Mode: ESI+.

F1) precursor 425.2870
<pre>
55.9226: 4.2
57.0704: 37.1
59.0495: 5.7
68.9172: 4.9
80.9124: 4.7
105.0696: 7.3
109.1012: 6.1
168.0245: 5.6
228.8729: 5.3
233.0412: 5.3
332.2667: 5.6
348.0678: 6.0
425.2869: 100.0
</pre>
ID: [M+Na]+ of C22H42O6, probably Triethylene glycol bis(2-ethylhexanoate), CCCCC(CC)C(=O)OCCOCCOCCOC(=O)C(CC)CCCC. Another ion of the same compound would help confirm this. Estimated probability 0.80. Observed at 483 s.
Fragment ions: 57.0704 = C4H9+ from *CCCC; 59.0495 = C3H7O+; 105.0696 = C8H9+; 109.1012 = C8H13+; 425.2869 = C22H42NaO6+ (precursor)

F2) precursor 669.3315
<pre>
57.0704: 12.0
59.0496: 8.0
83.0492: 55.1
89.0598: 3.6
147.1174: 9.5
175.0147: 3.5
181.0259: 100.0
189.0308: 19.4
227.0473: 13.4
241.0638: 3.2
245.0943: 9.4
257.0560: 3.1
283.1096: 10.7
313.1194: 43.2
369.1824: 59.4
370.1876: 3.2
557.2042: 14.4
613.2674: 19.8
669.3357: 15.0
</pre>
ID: Ion C34H55O9P2+, likely [M+H]+ of C34H54O9P2; structure open. Estimated probability 0.84. Observed at 484 s.
Fragment ions: 57.0704 = C4H9+; 59.0496 = C3H7O+; 83.0492 = C5H7O+; 147.1174 = C11H15+; 181.0259 = C5H10O5P+; 189.0308 = C7H10O4P+; 227.0473 = C10H12O4P+; 245.0943 = C11H18O4P+; 283.1096 = C14H20O4P+; 313.1194 = C15H22O5P+; 369.1824 = C19H30O5P+; 557.2042 = C26H39O9P2+; 613.2674 = C30H47O9P2+; 669.3357 = C34H55O9P2+ (precursor)
Possible structures for C34H54O9P2 [M+H]+ (probability): COP(=O)(OCC1(CO)COP(=O)(Oc2ccc(C(C)(C)C)cc2C(C)(C)C)OC1)Oc1ccc(C(C)(C)C)cc1C(C)(C)C (in silico) (0.19); other (0.81)

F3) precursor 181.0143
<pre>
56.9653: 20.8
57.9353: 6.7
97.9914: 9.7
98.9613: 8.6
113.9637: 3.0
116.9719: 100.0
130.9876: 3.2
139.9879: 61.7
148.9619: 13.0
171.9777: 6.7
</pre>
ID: Reads as inorganic or metal-containing ion. Estimated probability 0.80. Observed at 484 s.

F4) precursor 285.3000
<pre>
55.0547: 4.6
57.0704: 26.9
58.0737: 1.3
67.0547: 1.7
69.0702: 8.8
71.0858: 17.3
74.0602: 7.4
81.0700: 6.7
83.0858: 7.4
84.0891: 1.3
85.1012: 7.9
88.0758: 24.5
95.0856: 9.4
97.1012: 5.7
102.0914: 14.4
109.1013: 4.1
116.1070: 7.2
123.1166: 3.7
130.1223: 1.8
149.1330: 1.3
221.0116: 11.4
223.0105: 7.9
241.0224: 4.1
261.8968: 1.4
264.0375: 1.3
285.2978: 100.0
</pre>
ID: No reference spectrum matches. No confident formula. Small ions: 85.1012 C6H13+, 83.0858 C6H11+, 81.0700 C6H9+, 74.0602 C3H8NO+, 71.0858 C5H11+, 69.0702 C5H9+, 67.0547 C5H7+, 57.0704 C4H9+, 55.0547 C4H7+. Observed at 485 s.

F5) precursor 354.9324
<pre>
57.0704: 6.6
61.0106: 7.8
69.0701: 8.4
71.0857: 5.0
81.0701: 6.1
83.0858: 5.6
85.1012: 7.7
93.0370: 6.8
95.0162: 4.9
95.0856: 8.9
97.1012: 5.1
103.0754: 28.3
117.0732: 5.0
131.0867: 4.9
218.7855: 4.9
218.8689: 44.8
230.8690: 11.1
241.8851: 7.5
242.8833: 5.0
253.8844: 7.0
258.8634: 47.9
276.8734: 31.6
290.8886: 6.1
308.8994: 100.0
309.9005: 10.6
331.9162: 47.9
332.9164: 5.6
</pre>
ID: Reads as inorganic or metal-containing ion. Estimated probability 0.80. Observed at 485 s.

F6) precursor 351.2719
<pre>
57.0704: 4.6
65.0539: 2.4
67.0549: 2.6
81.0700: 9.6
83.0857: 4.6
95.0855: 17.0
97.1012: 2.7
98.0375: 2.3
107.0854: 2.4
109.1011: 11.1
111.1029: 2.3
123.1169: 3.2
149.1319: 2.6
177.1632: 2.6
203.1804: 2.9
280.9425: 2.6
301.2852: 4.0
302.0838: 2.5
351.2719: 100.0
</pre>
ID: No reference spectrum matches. No confident formula. Small ions: 149.1319 C11H17+, 123.1169 C9H15+, 109.1011 C8H13+, 107.0854 C8H11+, 97.1012 C7H13+, 95.0855 C7H11+, 83.0857 C6H11+, 81.0700 C6H9+, 67.0549 C5H7+, 57.0704 C4H9+. Observed at 485 s.

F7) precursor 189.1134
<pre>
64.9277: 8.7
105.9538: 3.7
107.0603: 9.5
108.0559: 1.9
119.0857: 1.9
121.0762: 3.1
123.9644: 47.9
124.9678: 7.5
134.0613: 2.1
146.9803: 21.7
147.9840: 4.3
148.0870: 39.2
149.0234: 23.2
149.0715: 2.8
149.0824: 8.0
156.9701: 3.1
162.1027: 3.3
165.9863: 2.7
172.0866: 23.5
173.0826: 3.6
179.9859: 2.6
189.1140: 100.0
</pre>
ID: Ion formula probably C10H13N4+. May be an in-source fragment. Observed at 486 s.

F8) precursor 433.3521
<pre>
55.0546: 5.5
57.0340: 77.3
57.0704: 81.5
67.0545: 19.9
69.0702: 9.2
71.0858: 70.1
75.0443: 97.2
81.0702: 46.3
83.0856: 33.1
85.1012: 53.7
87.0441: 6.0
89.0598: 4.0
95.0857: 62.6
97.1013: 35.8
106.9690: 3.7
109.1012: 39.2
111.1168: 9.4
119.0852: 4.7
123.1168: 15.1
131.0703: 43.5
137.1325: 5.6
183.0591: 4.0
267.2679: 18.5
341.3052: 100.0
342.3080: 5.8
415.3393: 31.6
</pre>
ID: [M+H]+ of C24H48O6; a weak lead is 3-(2,3-Dihydroxypropoxy)-2-hydroxypropyl stearate, CCCCCCCCCCCCCCCCCC(=O)OCC(O)COCC(O)CO or something close to it. Estimated probability 0.59. Observed at 486 s.
Fragment ions: 55.0546 = C4H7+; 57.0340 = C3H5O+; 57.0704 = C4H9+; 67.0545 = C5H7+; 69.0702 = C5H9+; 71.0858 = C5H11+; 75.0443 = C3H7O2+; 81.0702 = C6H9+; 83.0856 = C6H11+; 85.1012 = C6H13+; 87.0441 = C4H7O2+; 95.0857 = C7H11+; 97.1013 = C7H13+; 109.1012 = C8H13+; 111.1168 = C8H15+; 119.0852 = C9H11+; 123.1168 = C9H15+; 131.0703 = C6H11O3+; 137.1325 = C10H17+; 267.2679 = C18H35O+; 341.3052 = C21H41O3+
Possible structures for C24H48O6 [M+H]+ (probability): 3-(2,3-Dihydroxypropoxy)-2-hydroxypropyl stearate, CCCCCCCCCCCCCCCCCC(=O)OCC(O)COCC(O)CO (0.59); [2-(2,3-dihydroxypropoxy)-3-hydroxypropyl] octadecanoate, CCCCCCCCCCCCCCCCCC(=O)OCC(CO)OCC(O)CO (0.07); CCCCCCCCCCCCCCCCCC(=O)OC(CO)COCC(O)CO (0.06); CC(C)CCCCCCCCCCCCCCC(=O)OCC(O)COCC(O)CO (0.03); other (0.25)

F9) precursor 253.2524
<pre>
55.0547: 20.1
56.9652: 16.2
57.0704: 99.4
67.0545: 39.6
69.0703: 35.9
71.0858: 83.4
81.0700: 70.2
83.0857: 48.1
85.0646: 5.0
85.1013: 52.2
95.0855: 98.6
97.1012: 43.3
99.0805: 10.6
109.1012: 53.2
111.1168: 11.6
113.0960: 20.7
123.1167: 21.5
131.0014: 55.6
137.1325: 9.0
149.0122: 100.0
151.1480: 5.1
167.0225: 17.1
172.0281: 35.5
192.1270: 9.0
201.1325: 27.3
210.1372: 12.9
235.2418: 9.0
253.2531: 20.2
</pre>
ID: Ion formula C17H33O+; adduct and structure open. Estimated probability 1.00. Observed at 487 s.
Fragment ions: 55.0547 = C4H7+; 57.0704 = C4H9+; 67.0545 = C5H7+; 69.0703 = C5H9+; 71.0858 = C5H11+; 81.0700 = C6H9+; 83.0857 = C6H11+; 85.0646 = C5H9O+; 85.1013 = C6H13+; 95.0855 = C7H11+; 97.1012 = C7H13+; 99.0805 = C6H11O+; 109.1012 = C8H13+; 111.1168 = C8H15+; 113.0960 = C7H13O+; 123.1167 = C9H15+; 137.1325 = C10H17+; 151.1480 = C11H19+; 235.2418 = C17H31+; 253.2531 = C17H33O+ (precursor)
Possible structures for C17H34O2 [M+H-H2O]+ (probability): 4-hydroxyheptadecan-6-one, CCCCCCCCCCCC(=O)CC(O)CCC (0.16); 2-hydroxyheptadecan-4-one, CCCCCCCCCCCCCC(=O)CC(C)O (0.12); other (0.72)

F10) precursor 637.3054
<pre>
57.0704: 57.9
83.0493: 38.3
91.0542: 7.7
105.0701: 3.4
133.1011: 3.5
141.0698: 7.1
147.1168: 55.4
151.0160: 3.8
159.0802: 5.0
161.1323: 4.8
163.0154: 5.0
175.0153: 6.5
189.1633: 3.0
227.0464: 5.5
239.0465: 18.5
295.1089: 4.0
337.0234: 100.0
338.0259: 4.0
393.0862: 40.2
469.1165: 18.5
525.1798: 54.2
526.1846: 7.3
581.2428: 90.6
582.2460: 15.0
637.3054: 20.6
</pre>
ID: Ion formula probably C33H51O8P2+. Estimated probability 0.66. Observed at 487 s.
Fragment ions: 57.0704 = C4H9+; 83.0493 = C5H7O+; 91.0542 = C7H7+; 141.0698 = C11H9+; 147.1168 = C11H15+; 159.0802 = C11H11O+; 161.1323 = C12H17+; 163.0154 = C5H8O4P+; 175.0153 = C6H8O4P+; 227.0464 = C10H12O4P+; 239.0465 = C11H12O4P+; 295.1089 = C15H20O4P+; 337.0234 = C11H15O8P2+; 393.0862 = C15H23O8P2+; 469.1165 = C21H27O8P2+; 525.1798 = C25H35O8P2+; 581.2428 = C29H43O8P2+; 637.3054 = C33H51O8P2+ (precursor)
Possible structures for C33H50O8P2 [M+H]+ (probability): CC(C)(C)c1ccc(OP2(=O)OCC3(CO2)COP(=O)(Oc2ccc(C(C)(C)C)cc2C(C)(C)C)OC3)c(C(C)(C)C)c1 (0.49); other (0.51)

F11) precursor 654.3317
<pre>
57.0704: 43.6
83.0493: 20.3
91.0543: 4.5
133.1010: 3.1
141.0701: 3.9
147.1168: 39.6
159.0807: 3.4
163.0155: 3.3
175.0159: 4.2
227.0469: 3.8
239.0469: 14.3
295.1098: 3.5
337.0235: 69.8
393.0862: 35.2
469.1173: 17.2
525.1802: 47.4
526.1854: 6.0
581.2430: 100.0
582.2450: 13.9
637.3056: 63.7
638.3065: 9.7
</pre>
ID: [M+NH4]+ of C33H50O8P2; best candidate, uncertain: CC(C)(C)c1ccc(OP2(=O)OCC3(CO2)COP(=O)(Oc2ccc(C(C)(C)C)cc2C(C)(C)C)OC3)c(C(C)(C)C)c1. Estimated probability 0.64. Observed at 488 s.
Fragment ions: 57.0704 = C4H9+; 83.0493 = C5H7O+; 91.0543 = C7H7+; 147.1168 = C11H15+; 175.0159 = C6H8O4P+; 239.0469 = C11H12O4P+; 337.0235 = C11H15O8P2+; 393.0862 = C15H23O8P2+; 469.1173 = C21H27O8P2+; 525.1802 = C25H35O8P2+; 581.2430 = C29H43O8P2+; 637.3056 = C33H51O8P2+
Possible structures for C33H50O8P2 [M+NH4]+ (probability): CC(C)(C)c1ccc(OP2(=O)OCC3(CO2)COP(=O)(Oc2ccc(C(C)(C)C)cc2C(C)(C)C)OC3)c(C(C)(C)C)c1 (0.64); other (0.36)

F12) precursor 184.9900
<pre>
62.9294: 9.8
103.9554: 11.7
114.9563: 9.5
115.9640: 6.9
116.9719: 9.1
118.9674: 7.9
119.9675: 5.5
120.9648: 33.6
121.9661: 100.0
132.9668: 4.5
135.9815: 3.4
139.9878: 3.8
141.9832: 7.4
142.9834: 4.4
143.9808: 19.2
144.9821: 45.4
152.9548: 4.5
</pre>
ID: Reads as inorganic or metal-containing ion. Estimated probability 0.80. Observed at 489 s.

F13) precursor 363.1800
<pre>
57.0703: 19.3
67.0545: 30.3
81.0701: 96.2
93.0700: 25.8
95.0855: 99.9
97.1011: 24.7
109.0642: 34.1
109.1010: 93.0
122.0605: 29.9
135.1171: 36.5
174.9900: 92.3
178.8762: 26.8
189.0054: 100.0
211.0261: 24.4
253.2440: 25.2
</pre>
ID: Ion formula probably C20H27O6+. Estimated probability 0.85. Observed at 489 s.
Fragment ions: 57.0703 = C4H9+; 67.0545 = C5H7+; 81.0701 = C6H9+; 93.0700 = C7H9+; 95.0855 = C7H11+; 97.1011 = C7H13+; 109.0642 = C7H9O+; 109.1010 = C8H13+; 135.1171 = C10H15+
Possible structures for C20H26O6 [M+H]+ (probability): CC(C)C12OC1C1OC13C1(C)CCC4=C(COC4=O)C1CCC3(O)C2O (0.13); other (0.87)

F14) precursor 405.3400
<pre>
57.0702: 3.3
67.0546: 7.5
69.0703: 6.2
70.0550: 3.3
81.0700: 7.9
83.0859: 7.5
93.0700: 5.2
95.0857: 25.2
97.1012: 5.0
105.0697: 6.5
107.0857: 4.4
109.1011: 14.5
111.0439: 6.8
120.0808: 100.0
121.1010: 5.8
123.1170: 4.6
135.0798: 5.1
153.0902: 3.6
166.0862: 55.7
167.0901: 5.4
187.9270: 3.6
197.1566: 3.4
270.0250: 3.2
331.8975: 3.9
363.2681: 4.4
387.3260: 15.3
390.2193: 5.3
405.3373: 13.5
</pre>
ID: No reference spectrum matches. No confident formula. Small ions: 121.1010 C9H13+, 120.0808 C8H10N+, 111.0439 C6H7O2+, 109.1011 C8H13+, 105.0697 C8H9+, 95.0857 C7H11+, 93.0700 C7H9+, 83.0859 C6H11+, 81.0700 C6H9+, 69.0703 C5H9+, 67.0546 C5H7+. Commonly read as 120.0808 (phenylalanine immonium), though other structures fit. Observed at 489 s.

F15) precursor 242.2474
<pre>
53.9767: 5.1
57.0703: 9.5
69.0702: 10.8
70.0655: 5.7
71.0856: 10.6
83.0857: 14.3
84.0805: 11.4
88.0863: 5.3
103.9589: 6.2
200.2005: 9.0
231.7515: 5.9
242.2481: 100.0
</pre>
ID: Ion C15H32NO+, likely [M+H]+ of C15H31NO; structure open. Estimated probability 0.86. Observed at 490 s.
Fragment ions: 57.0703 = C4H9+; 69.0702 = C5H9+; 70.0655 = C4H8N+; 71.0856 = C5H11+; 83.0857 = C6H11+; 84.0805 = C5H10N+; 200.2005 = C12H26NO+; 242.2481 = C15H32NO+ (precursor)
Possible structures for C15H31NO [M+H]+ (probability): octapinol, CCCC(CCC)CC1CCN(CCO)CC1 (0.08); 3-(dodec-1-enylamino)propan-1-ol, CCCCCCCCCCC=CNCCCO (0.04); other (0.88)

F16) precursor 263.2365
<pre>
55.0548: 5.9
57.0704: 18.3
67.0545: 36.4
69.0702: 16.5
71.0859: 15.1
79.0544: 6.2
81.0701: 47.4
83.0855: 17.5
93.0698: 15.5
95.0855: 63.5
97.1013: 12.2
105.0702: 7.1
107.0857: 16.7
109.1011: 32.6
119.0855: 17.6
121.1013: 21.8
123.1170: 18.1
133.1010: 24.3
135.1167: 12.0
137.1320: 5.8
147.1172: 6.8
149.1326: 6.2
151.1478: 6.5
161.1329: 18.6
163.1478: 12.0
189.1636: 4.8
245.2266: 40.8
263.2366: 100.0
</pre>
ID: Ion formula C18H31O+; adduct and structure open. Estimated probability 1.00. Observed at 491 s.
Fragment ions: 55.0548 = C4H7+; 57.0704 = C4H9+; 67.0545 = C5H7+; 69.0702 = C5H9+; 71.0859 = C5H11+; 79.0544 = C6H7+; 81.0701 = C6H9+; 83.0855 = C6H11+; 93.0698 = C7H9+; 95.0855 = C7H11+; 97.1013 = C7H13+; 105.0702 = C8H9+; 107.0857 = C8H11+; 109.1011 = C8H13+; 119.0855 = C9H11+; 121.1013 = C9H13+; 123.1170 = C9H15+; 133.1010 = C10H13+; 135.1167 = C10H15+; 137.1320 = C10H17+; 147.1172 = C11H15+; 149.1326 = C11H17+; 151.1478 = C11H19+; 161.1329 = C12H17+; 163.1478 = C12H19+; 189.1636 = C14H21+; 245.2266 = C18H29+; 263.2366 = C18H31O+ (precursor)

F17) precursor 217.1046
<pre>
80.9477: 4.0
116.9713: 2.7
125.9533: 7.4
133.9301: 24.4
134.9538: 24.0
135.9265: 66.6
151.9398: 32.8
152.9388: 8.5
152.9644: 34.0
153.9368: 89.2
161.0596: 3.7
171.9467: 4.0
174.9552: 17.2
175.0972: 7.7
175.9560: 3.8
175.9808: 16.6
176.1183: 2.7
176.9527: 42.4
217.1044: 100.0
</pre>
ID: Reads as inorganic or metal-containing ion. Estimated probability 0.80. Observed at 491 s.

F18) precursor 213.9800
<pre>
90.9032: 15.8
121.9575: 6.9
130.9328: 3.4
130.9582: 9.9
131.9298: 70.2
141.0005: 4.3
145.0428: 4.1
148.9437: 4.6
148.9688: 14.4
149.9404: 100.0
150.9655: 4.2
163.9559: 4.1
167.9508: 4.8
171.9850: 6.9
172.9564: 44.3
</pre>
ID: Reads as inorganic or metal-containing ion. Estimated probability 0.80. Observed at 491 s.

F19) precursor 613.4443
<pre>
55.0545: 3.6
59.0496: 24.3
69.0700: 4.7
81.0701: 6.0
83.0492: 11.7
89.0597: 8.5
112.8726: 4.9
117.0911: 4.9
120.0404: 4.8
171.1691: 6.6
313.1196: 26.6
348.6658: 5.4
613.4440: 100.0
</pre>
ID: Ion formula probably C36H62NaO6+. This scan alone may not settle the call. Estimated probability 0.67. Observed at 493 s.
Fragment ions: 55.0545 = C4H7+; 59.0496 = C3H7O+; 69.0700 = C5H9+; 81.0701 = C6H9+; 83.0492 = C5H7O+; 117.0911 = C6H13O2+; 613.4440 = C36H62NaO6+ (precursor)

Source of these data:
Sample origin: Mus musculus
Acquired on: Q Exactive
Extract: methanol-water (4:1)
Treatment: control (no sleep deprivation)
Method: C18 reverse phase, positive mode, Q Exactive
Material: serum
Health: healthy
Strain: C57BL/6N
Project: ONR Primary - plasma
